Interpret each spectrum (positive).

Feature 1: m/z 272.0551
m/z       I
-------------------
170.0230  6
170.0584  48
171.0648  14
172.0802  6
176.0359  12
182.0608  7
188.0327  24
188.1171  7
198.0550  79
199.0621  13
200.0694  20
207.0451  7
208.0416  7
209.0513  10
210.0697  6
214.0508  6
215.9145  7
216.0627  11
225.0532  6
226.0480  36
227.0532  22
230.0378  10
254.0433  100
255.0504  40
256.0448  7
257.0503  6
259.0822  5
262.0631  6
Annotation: Composition C14H10NO5+; not identified further. This scan alone may not settle the call. RT = 3.1 min

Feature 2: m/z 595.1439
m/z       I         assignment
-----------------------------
193.1170  8
214.0595  9
257.1305  7
262.1305  6
287.0558  100       C15H11O6+
288.0593  13
291.0951  13
309.0894  7         C22H13O2+
309.2068  8
321.1972  8
323.1232  7
326.2458  8
331.1761  7
357.2081  6
407.1885  8
420.2078  7
421.1078  7         C27H17O5+
462.0982  8
465.1991  10
466.0590  9
480.2461  7
488.2512  6
489.1480  8
533.1974  7
540.2270  9
546.1911  7
549.3147  11
593.3693  7
Annotation: Composition C30H27O13+; not identified further. This scan alone may not settle the call. (p = 0.97). RT = 4.1 min

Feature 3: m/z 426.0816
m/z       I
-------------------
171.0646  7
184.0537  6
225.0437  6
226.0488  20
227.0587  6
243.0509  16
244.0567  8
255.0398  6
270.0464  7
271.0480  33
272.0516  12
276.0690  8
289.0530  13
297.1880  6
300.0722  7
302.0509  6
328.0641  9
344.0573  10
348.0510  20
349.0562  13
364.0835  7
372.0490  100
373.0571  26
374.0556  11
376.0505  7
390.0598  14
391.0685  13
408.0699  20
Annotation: Neutral losses: H2O to 408.0699, 2 H2O to 390.0598, 3 H2O to 372.0490. Formula: undetermined. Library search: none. RT = 3.0 min

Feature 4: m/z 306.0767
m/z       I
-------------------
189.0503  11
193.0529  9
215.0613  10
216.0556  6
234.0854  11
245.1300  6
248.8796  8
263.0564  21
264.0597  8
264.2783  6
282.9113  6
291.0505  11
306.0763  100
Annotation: Composition C18H12NO4+; not identified further. This scan alone may not settle the call. RT = 4.2 min

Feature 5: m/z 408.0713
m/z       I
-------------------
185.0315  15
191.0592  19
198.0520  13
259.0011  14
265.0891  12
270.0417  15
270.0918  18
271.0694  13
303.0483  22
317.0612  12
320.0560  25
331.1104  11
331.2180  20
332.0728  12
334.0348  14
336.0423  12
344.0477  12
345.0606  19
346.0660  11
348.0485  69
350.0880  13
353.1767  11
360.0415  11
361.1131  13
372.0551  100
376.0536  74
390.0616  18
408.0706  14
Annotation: Ion formula probably C21H14NO8+. RT = 3.0 min

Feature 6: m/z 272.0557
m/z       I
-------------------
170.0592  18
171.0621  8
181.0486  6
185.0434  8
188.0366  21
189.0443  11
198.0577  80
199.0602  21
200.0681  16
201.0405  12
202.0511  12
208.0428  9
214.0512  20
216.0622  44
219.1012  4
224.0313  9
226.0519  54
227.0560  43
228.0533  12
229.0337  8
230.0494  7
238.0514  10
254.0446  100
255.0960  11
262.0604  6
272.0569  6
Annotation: Ion formula probably C14H10NO5+. RT = 3.1 min

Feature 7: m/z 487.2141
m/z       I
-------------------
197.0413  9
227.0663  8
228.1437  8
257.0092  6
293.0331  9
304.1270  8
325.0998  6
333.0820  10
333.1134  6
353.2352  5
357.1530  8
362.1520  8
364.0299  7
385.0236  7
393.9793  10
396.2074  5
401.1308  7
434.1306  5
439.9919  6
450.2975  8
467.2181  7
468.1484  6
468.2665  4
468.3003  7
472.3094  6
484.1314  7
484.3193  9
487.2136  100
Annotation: Ion formula probably C21H36NaO11+. This scan alone may not settle the call. RT = 3.2 min

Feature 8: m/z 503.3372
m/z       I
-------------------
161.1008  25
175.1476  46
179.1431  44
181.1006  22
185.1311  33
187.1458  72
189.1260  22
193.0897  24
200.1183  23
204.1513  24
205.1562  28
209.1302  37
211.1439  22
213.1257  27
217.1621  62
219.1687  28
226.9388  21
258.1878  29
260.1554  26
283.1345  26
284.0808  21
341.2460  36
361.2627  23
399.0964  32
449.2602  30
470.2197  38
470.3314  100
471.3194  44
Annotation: Ion formula probably C30H47O6+. RT = 4.1 min

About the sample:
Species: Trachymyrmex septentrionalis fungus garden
Instrument: maXis
Study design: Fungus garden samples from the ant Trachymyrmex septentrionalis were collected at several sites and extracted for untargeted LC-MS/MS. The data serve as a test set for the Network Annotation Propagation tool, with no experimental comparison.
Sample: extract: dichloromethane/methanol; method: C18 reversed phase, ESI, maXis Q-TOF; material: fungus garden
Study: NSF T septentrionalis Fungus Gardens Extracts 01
